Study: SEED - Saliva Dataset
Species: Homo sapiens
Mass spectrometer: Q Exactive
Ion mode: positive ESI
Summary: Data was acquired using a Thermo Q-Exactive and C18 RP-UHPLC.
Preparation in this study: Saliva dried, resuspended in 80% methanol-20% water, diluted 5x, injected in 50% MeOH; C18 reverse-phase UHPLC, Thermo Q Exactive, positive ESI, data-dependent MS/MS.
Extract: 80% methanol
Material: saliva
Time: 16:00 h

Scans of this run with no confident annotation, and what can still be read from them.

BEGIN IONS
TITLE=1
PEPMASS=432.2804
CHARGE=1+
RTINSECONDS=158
70.065 2
87.044 5 C4H7O2+
89.060 100 C4H9O2+ from *CCOCCO
90.063 2
131.070 2
133.086 62 C6H13O3+ from *CCOCCOCCO
134.089 2
177.112 17 C8H17O4+ from *CCOCCOCCOCCO
221.139 2
415.254 10 C18H39O10+ loss of NH3
END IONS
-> Likely Nonaethylene glycol, OCCOCCOCCOCCOCCOCCOCCOCCOCCO (C18H38O10, [M+NH4]+). Likely class: Organooxygen compounds. Confidence 0.88.
Candidates for C18H38O10 [M+NH4]+, with the chance of each: 0.88 Nonaethylene glycol, OCCOCCOCCOCCOCCOCCOCCOCCOCCO; 0.12 none of these

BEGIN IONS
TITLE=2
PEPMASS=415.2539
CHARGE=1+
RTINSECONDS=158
70.065 5
72.081 2
84.081 4
86.096 4
87.044 6 C4H7O2+
89.060 100 C4H9O2+ from *CCOCCO
107.070 2
123.117 7 C9H15+
133.086 49 C6H13O3+ from *CCOCCOCCO
145.049 3
159.065 3
177.112 11 C8H17O4+ from *CCOCCOCCOCCO
202.107 11
216.123 11
END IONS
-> Likely Nonaethylene glycol, OCCOCCOCCOCCOCCOCCOCCOCCOCCO (C18H38O10, [M+H]+). Confidence 0.74.
Candidates for C18H38O10 [M+H]+, with the chance of each: 0.74 Nonaethylene glycol, OCCOCCOCCOCCOCCOCCOCCOCCOCCO; 0.26 none of these

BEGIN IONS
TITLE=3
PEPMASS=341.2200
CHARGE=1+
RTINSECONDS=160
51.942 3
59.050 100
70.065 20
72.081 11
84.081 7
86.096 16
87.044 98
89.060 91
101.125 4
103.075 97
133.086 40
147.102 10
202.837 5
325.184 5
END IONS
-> Fragments with one fitting formula: 147.102 C7H15O3+, 133.086 C6H13O3+, 103.075 C5H11O2+, 89.060 C4H9O2+, 87.044 C4H7O2+, 86.096 C5H12N+, 84.081 C5H10N+, 72.081 C4H10N+, 70.065 C4H8N+, 59.050 C3H7O+. No formula scored well. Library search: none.

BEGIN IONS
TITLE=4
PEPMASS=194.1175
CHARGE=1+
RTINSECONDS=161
58.066 17 C3H8N+
84.960 1
94.029 2
101.060 1
102.091 3 C5H12NO+ loss of C6H4O
107.049 3 C7H7O+ loss of C4H9NO
122.096 2
135.044 57 C8H7O2+ loss of C3H9N
136.047 3
148.075 2
149.107 7
151.123 11
176.070 2
194.117 100 C11H16NO2+ precursor
END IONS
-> Tentatively (4-carboxyphenyl)methyl-trimethylazanium, C[N+](C)(C)Cc1ccc(C(=O)O)cc1 (C11H16NO2, [M]+). Confidence 0.54.
Candidates for C11H16NO2 [M]+, with the chance of each: 0.54 (4-carboxyphenyl)methyl-trimethylazanium, C[N+](C)(C)Cc1ccc(C(=O)O)cc1; 0.06 (3-carboxyphenyl)methyl-trimethylazanium, C[N+](C)(C)Cc1cccc(C(=O)O)c1; 0.40 none of these

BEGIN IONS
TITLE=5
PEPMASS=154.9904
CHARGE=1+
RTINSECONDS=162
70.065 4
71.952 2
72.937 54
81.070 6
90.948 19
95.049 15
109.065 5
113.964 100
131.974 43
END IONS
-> Reads as inorganic or metal-containing ion. Confidence 0.80.

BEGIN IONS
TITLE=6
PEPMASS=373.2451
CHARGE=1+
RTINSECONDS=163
69.070 4
70.065 3
83.061 3
84.045 3
86.097 100 C5H12N+
87.100 3
131.118 20 C6H15N2O+
132.102 8 C6H14NO2+
197.129 7 C10H17N2O2+
208.096 4
225.123 10 C11H17N2O3+
242.150 38 C11H20N3O3+
243.133 8
260.160 4
END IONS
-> [M+H]+ of C17H32N4O5; a weak lead is Gln-Leu-Ile, CCC(C)C(NC(=O)C(CC(C)C)NC(=O)C(N)CCC(N)=O)C(=O)O or something close to it. Confidence 0.51.

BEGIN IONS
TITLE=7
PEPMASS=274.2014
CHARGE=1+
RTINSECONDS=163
55.055 8 C4H7+
72.081 7 C4H10N+
86.097 6 C5H12N+
101.060 9 C5H9O2+
112.075 10 C6H10NO+
120.081 7 C8H10N+
134.837 5
222.155 7
228.102 8
232.928 23
238.180 7 C14H24NO2+ loss of 2 H2O
274.201 100 C14H28NO4+ precursor
END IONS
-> Ion C14H28NO4+, likely [M+H]+ of C14H27NO4; structure open. Likely class: Fatty Acyls. This scan alone may not settle the call. Confidence 0.89.
Candidates for C14H27NO4 [M+H]+, with the chance of each: 0.16 O=C(O)CCCCCCCCNCCCCC(=O)O (in silico); 0.84 none of these

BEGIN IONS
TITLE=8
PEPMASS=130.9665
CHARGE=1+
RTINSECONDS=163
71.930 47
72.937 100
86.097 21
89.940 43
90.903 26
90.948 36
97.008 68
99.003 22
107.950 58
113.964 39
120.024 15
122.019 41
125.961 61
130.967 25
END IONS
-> Probably not a sample metabolite as such: iron adduct ion, FeC2H5NO2+. Confidence 0.97.

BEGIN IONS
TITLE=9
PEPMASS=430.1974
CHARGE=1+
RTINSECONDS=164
70.065 20 C4H8N+
72.081 4
74.060 22 C3H8NO+
86.096 13 C5H12N+
120.081 21 C8H10N+
129.102 3
136.076 100 C8H10NO+
166.086 28 C9H12NO2+
175.087 3
192.102 79 C11H14NO2+
202.086 8 C12H12NO2+
237.124 51 C12H17N2O3+
265.119 33 C13H17N2O4+
267.135 21 C13H19N2O4+
END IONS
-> Likely Tyr-Thr-Phe, CC(O)C(NC(=O)C(N)Cc1ccc(O)cc1)C(=O)NC(Cc1ccccc1)C(=O)O or a close isomer (C22H27N3O6, [M+H]+). Likely class: Carboxylic acids and derivatives. Confidence 0.75.
Candidates for C22H27N3O6 [M+H]+, with the chance of each: 0.75 Tyr-Thr-Phe, CC(O)C(NC(=O)C(N)Cc1ccc(O)cc1)C(=O)NC(Cc1ccccc1)C(=O)O; 0.25 none of these

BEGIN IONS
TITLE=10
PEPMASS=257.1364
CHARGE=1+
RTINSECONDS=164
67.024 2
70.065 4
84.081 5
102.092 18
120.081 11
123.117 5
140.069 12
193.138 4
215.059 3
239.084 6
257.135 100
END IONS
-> Fragments with one fitting formula: 123.117 C9H15+, 120.081 C8H10N+, 102.092 C5H12NO+, 84.081 C5H10N+, 70.065 C4H8N+. No formula scored well. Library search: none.

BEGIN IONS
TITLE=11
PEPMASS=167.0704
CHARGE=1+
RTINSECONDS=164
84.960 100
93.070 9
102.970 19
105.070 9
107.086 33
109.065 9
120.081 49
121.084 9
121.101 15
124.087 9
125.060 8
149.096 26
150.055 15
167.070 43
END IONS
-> Fragments with one fitting formula: 125.060 C7H9O2+, 109.065 C7H9O+, 107.086 C8H11+, 105.070 C8H9+, 93.070 C7H9+. No formula scored well. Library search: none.

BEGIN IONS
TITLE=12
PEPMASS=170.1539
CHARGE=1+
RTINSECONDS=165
57.070 17 C4H9+
58.029 7 C2H4NO+
71.086 6 C5H11+ loss of C5H9NO
72.045 6 C3H6NO+ loss of C7H14
72.081 3 C4H10N+ loss of C6H10O
83.086 1 C6H11+ loss of C4H9NO
86.096 1 C5H12N+ loss of C5H8O
89.071 10
111.117 4 C8H15+ loss of C2H5NO
114.091 1 C6H12NO+ loss of C4H8
128.107 3 C7H14NO+ loss of C3H6
128.951 6
146.961 5
170.154 100 C10H20NO+ precursor
END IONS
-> Ion C10H20NO+, likely [M+H]+ of C10H19NO; structure open. Confidence 0.87.

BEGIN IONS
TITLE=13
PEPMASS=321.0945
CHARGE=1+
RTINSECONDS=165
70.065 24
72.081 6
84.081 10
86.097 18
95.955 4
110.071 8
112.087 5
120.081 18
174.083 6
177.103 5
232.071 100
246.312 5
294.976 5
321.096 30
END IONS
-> Fragments with one fitting formula: 120.081 C8H10N+, 112.087 C5H10N3+, 110.071 C5H8N3+, 86.097 C5H12N+, 84.081 C5H10N+, 72.081 C4H10N+, 70.065 C4H8N+. Ranked ion formulas (unconfirmed): C12H13N6O5+, score 0.17. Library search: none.

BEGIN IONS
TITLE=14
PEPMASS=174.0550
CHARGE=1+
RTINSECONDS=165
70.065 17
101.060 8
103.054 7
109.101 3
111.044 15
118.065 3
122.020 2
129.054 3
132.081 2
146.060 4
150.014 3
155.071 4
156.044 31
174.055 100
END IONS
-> Composition C10H8NO2+; not identified further.

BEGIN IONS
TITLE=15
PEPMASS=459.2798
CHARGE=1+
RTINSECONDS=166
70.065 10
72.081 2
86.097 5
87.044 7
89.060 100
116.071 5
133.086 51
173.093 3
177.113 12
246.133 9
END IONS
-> Fragments with one fitting formula: 133.086 C6H13O3+, 116.071 C5H10NO2+, 89.060 C4H9O2+, 87.044 C4H7O2+, 86.097 C5H12N+, 70.065 C4H8N+. No formula scored well. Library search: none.

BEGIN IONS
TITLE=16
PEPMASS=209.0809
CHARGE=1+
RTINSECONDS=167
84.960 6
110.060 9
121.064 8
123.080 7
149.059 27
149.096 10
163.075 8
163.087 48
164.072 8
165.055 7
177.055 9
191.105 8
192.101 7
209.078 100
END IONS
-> Neutral losses: CH4O to 177.055, CH2O2 to 163.075, C2H4O2 to 149.059, C3H2O3 to 123.080. Fragments with one fitting formula: 149.096 C10H13O+. No formula scored well. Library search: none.

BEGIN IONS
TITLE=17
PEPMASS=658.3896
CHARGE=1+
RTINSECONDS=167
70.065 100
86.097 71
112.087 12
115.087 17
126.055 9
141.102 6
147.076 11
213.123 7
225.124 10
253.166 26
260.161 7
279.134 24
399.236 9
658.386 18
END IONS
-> Fragments with one fitting formula: 147.076 C5H11N2O3+, 141.102 C7H13N2O+, 126.055 C6H8NO2+, 115.087 C5H11N2O+, 112.087 C5H10N3+, 86.097 C5H12N+, 70.065 C4H8N+. No formula scored well. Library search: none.

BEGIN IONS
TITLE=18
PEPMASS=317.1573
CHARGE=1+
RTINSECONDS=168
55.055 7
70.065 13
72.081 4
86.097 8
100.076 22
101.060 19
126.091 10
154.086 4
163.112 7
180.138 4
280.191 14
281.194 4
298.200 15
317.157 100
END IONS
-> Fragments with one fitting formula: 163.112 C11H15O+, 154.086 C8H12NO2+, 126.091 C7H12NO+, 101.060 C5H9O2+, 100.076 C5H10NO+, 86.097 C5H12N+, 72.081 C4H10N+, 70.065 C4H8N+, 55.055 C4H7+. No formula scored well. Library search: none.

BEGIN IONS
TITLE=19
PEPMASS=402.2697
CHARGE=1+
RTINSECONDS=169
59.050 81 C3H7O+
70.065 5
86.097 4
89.060 80 C4H9O2+
103.075 100 C5H11O2+
133.086 49 C6H13O3+
147.102 32 C7H15O3+
177.112 13 C8H17O4+
385.243 16 C17H37O9+ loss of NH3
END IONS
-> Tentatively COCCOCCOCCOCCOCCOCCOCCOCCO (C17H36O9, [M+NH4]+). Likely class: Organooxygen compounds. Confidence 0.70.
Candidates for C17H36O9 [M+NH4]+, with the chance of each: 0.70 COCCOCCOCCOCCOCCOCCOCCOCCO; 0.30 none of these

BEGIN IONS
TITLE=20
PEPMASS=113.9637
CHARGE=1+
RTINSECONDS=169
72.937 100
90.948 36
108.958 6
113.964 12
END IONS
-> Probably not a sample metabolite as such: iron adduct ion, FeC2H4NO+. Confidence 0.97.

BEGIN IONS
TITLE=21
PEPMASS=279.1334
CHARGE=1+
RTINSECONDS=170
70.065 100 C4H8N+
86.096 5 C5H12N+
108.044 3
120.081 8 C8H10N+
124.087 7
156.012 6
204.044 15
279.133 13 C14H19N2O4+ precursor
END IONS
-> Likely prolyltyrosine, O=C(O)C(Cc1ccc(O)cc1)NC(=O)C1CCCN1 or a close isomer (C14H18N2O4, [M+H]+). Likely class: Carboxylic acids and derivatives. Confidence 0.72.
Candidates for C14H18N2O4 [M+H]+, with the chance of each: 0.72 prolyltyrosine, O=C(O)C(Cc1ccc(O)cc1)NC(=O)C1CCCN1; 0.28 none of these

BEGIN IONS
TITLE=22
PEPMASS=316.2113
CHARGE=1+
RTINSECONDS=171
55.055 7 C4H7+
70.065 14 C4H8N+
84.081 7 C5H10N+
86.096 16 C5H12N+
100.076 10 C5H10NO+
102.091 10 C5H12NO+
126.091 7 C7H12NO+
148.814 7
158.118 7 C8H16NO2+
160.831 6
316.212 100 C16H30NO5+ precursor
END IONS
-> Best ion formula, uncertain: C16H30NO5+. This scan alone may not settle the call. Confidence 0.79.

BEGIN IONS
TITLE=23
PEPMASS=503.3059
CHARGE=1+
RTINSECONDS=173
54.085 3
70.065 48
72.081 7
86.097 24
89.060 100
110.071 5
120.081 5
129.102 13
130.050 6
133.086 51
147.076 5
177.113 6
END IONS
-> Fragments with one fitting formula: 133.086 C6H13O3+, 130.050 C5H8NO3+, 120.081 C8H10N+, 89.060 C4H9O2+, 86.097 C5H12N+, 72.081 C4H10N+, 70.065 C4H8N+. No formula scored well. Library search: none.

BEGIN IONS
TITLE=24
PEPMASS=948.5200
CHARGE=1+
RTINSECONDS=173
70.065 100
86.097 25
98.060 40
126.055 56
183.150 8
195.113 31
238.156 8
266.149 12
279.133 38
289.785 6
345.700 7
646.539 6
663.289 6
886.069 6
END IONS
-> Fragments with one fitting formula: 126.055 C6H8NO2+, 98.060 C5H8NO+, 86.097 C5H12N+, 70.065 C4H8N+. No formula scored well. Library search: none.

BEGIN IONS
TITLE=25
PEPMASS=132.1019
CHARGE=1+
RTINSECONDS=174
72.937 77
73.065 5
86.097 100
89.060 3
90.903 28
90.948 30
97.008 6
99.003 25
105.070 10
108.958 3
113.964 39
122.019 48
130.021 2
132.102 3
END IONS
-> Ion C6H14NO2+, likely [M+H]+ of C6H13NO2; structure open. Much of the strong signal is not assigned to this ion.

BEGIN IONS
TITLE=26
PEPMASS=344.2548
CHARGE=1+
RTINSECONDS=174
70.065 13 C4H8N+
72.081 61 C4H10N+
84.081 3
86.096 100 C5H12N+
139.927 3
185.165 80 C10H21N2O+
199.180 7 C11H23N2O+
213.160 28 C11H21N2O2+
245.185 6 C12H25N2O3+ loss of C5H9NO
END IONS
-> [M+H]+ of C17H33N3O4; a weak lead is Val-Leu-Ile, CCC(C)C(NC(=O)C(CC(C)C)NC(=O)C(N)C(C)C)C(=O)O or something close to it. Likely class: Polypeptides. Confidence 0.52.
Candidates for C17H33N3O4 [M+H]+, with the chance of each: 0.06 Val-Ile-Ile, CCC(C)C(NC(=O)C(NC(=O)C(N)C(C)C)C(C)CC)C(=O)O; 0.04 Val-Ile-Leu, CCC(C)C(NC(=O)C(N)C(C)C)C(=O)NC(CC(C)C)C(=O)O; 0.03 Val-Leu-Ile, CCC(C)C(NC(=O)C(CC(C)C)NC(=O)C(N)C(C)C)C(=O)O; 0.87 none of these

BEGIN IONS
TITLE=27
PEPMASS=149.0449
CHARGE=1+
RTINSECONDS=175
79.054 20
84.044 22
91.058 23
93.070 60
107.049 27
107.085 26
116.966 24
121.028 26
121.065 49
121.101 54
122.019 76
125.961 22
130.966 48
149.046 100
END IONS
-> Fragments with one fitting formula: 84.044 C4H6NO+, 79.054 C6H7+. No formula scored well. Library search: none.

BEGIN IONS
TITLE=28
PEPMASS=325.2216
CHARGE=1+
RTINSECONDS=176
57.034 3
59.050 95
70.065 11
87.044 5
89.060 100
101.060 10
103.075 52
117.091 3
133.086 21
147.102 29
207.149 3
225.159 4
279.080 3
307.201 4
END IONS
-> Fragments with one fitting formula: 147.102 C7H15O3+, 133.086 C6H13O3+, 103.075 C5H11O2+, 101.060 C5H9O2+, 89.060 C4H9O2+, 70.065 C4H8N+, 59.050 C3H7O+. No formula scored well. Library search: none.

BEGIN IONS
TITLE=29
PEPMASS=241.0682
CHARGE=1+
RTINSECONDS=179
51.986 5
86.096 9
91.054 38 C7H7+
114.990 7
159.065 31 C7H11O4+ loss of C2H3NaO2
181.047 100 C7H10NaO4+ loss of C2H4O2
182.051 7
192.929 6
194.118 9
218.068 8
222.050 7
241.068 77 C9H14NaO6+ precursor
END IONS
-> Likely triacetin, CC(=O)OCC(COC(C)=O)OC(C)=O (C9H14O6, [M+Na]+). Confidence 0.70.
Candidates for C9H14O6 [M+Na]+, with the chance of each: 0.70 triacetin, CC(=O)OCC(COC(C)=O)OC(C)=O; 0.08 1,1-diacetyloxypropan-2-yl acetate, CC(=O)OC(C)C(OC(C)=O)OC(C)=O; 0.22 none of these
